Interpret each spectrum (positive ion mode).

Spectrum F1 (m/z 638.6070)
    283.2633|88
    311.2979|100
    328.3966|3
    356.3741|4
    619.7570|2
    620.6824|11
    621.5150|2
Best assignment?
Ion formula probably C40H80NO4+. This scan alone may not settle the call. Some main peaks are unassigned, so the spectrum may be mixed. Observed at 1440 s.

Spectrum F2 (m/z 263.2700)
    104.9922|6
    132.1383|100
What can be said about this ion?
Ion formula probably C14H35N2O2+. (p = 0.74). Observed at 1442 s.
Assigned peaks: 132.1383 C7H18NO+ loss of C7H17NO

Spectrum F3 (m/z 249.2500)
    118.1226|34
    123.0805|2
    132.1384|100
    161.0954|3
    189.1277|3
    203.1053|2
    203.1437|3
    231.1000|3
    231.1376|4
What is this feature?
No confident match or formula. Observed at 1446 s.

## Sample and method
Acquired on: LTQ Velos ETD
Method: LC-MS/MS lipidomics positive mode
Run type: blank
Title: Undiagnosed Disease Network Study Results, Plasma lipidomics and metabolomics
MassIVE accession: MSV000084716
